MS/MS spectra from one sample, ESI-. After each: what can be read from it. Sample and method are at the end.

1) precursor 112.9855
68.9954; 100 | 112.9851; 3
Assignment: Losses from the precursor: CO2 to 68.9954. Likely formula C2HF3O2 ([M-H]-, ion C2F3O2-). A better scan would help confirm this. Eluted at 11.3 min. Collision energy 35.
Possible structures for C2HF3O2 [M-H]- (probability): Trifluoroacetic acid, O=C(O)C(F)(F)F: 0.48; 2,2-difluoro-2-hydroxyacetyl fluoride, O=C(F)C(O)(F)F: 0.09; difluoromethyl carbonofluoridate, O=C(F)OC(F)F: 0.04; not listed: 0.39

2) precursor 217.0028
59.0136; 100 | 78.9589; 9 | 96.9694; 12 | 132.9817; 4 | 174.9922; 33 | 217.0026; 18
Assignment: Losses from the precursor: C2H2O to 174.9922. By mass alone: 59.0136 C2H3O2-. No formula scored well. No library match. Eluted at 11.3 min. Collision energy 35.

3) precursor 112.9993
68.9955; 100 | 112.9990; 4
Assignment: The ion is C3HN2O3-. Much of the strong signal is not assigned to this ion. The spectrum may be mixed. Eluted at 11.3 min. Collision energy 35.

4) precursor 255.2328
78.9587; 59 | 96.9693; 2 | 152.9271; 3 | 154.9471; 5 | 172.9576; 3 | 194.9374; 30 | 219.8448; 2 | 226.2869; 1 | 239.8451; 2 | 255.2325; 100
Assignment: The ion is C16H31O2-. Eluted at 11.3 min. Collision energy 35.

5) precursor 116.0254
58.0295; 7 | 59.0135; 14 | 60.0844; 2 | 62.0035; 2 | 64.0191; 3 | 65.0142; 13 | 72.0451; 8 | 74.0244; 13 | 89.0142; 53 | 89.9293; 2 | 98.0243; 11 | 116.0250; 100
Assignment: Losses from the precursor: HCN to 89.0142. Likely formula C6H3N3 ([M-H]-, ion C6H2N3-). The spectrum may be mixed. Eluted at 11.3 min. Collision energy 35.

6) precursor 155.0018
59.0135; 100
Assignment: Best ion formula, uncertain: C3H7O5S-. This spectrum alone may not be enough to confirm it. Eluted at 11.3 min. Collision energy 35.
Possible structures for C3H8O5S [M-H]- (probability): LLQ, O=S(=O)(O)CC(O)CO: 0.45; 2,2-dihydroxypropane-1-sulfonic acid, CC(O)(O)CS(=O)(=O)O: 0.03; not listed: 0.52

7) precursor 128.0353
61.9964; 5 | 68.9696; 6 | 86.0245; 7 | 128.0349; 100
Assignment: Losses from the precursor: C2H2O to 86.0245. The ion is C5H6NO3-. Eluted at 11.3 min. Collision energy 35.

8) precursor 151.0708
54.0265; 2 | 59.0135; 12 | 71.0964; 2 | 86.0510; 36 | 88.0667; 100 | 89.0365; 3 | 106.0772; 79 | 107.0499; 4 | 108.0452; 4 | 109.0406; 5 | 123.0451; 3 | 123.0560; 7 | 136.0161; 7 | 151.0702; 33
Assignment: By mass alone: 59.0135 C2H3O2-. No formula scored well. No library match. Eluted at 11.3 min. Collision energy 35.

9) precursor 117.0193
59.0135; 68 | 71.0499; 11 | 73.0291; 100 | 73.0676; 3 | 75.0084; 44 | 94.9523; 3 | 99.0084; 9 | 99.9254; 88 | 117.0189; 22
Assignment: Losses from the precursor: C2H2O to 75.0084, CO2 to 73.0291. Tentatively Succinic acid, O=C(O)CCC(=O)O (C4H6O4, [M-H]-). Eluted at 11.3 min. Collision energy 35.
Possible structures for C4H6O4 [M-H]- (probability): Succinic acid, O=C(O)CCC(=O)O: 0.63; not listed: 0.37

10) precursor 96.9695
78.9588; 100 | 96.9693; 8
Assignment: Losses from the precursor: H2O to 78.9588. Best ion formula, uncertain: CH2ClO3-. Another ion of the same compound would help confirm this. Eluted at 11.3 min. Collision energy 35.

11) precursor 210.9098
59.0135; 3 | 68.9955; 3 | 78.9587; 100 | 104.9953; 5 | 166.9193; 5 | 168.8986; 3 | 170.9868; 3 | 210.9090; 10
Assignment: Reads as inorganic or metal-containing ion. Eluted at 11.3 min. Collision energy 35.

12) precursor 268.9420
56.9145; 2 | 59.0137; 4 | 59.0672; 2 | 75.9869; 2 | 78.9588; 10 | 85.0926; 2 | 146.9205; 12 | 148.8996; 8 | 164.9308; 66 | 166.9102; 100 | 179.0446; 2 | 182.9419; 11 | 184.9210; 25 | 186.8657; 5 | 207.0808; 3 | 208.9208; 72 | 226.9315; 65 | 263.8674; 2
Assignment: Reads as inorganic or metal-containing ion. Eluted at 11.3 min. Collision energy 35.

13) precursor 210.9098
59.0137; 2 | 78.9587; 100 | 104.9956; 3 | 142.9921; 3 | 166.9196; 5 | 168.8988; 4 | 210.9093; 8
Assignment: Reads as inorganic or metal-containing ion. Eluted at 11.4 min. Collision energy 35.

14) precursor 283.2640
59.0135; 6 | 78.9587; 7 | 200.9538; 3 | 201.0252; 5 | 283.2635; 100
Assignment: The ion is C18H35O2-. Eluted at 11.3 min. Collision energy 35.

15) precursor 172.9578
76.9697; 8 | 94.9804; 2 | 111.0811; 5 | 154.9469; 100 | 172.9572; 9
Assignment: Reads as inorganic or metal-containing ion. Eluted at 11.3 min. Collision energy 35.

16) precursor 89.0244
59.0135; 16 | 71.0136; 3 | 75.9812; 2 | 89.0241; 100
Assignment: Losses from the precursor: H2O to 71.0136, CH2O to 59.0135. Likely formula C3H6O3 ([M-H]-, ion C3H5O3-). Eluted at 11.3 min. Collision energy 35.
Possible structures for C3H6O3 [M-H]- (probability): 2-methyloxirane-2,3-diol, CC1(O)OC1O: 0.26; Dihydroxyacetone, O=C(CO)CO: 0.11; cyclopropane-1,1,2-triol, OC1CC1(O)O: 0.10; Methoxyacetic acid, COCC(=O)O: 0.08; 2-(hydroxymethyl)oxiran-2-ol, OCC1(O)CO1: 0.04; not listed: 0.41

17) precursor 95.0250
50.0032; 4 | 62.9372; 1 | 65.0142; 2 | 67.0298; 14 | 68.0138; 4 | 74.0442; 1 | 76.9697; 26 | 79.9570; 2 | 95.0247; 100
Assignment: Losses from the precursor: HCN to 68.0138, CO to 67.0298, CH3NO to 50.0032. Likely formula C4H4N2O ([M-H]-, ion C4H3N2O-). Eluted at 11.3 min. Collision energy 35.

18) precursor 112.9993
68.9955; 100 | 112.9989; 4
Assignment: The ion is C3HN2O3-. Much of the strong signal is not assigned to this ion. The spectrum may be mixed. Eluted at 11.4 min. Collision energy 35.

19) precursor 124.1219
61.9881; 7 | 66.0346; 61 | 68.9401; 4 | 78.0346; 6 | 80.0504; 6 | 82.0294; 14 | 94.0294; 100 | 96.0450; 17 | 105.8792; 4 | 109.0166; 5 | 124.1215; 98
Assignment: No formula scored well. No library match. The spectrum may be mixed. Eluted at 11.3 min. Collision energy 35.

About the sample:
Source: Homo sapiens
Mass spectrometer: Thermo Orbitrap Fusion Lumos Tribrid
Study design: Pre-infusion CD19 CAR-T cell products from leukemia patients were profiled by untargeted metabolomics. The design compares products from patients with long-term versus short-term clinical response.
Method: HILIC negative mode
Material: pre-infusion CD19 CAR-T cells
Clinical group: leukemia
Sample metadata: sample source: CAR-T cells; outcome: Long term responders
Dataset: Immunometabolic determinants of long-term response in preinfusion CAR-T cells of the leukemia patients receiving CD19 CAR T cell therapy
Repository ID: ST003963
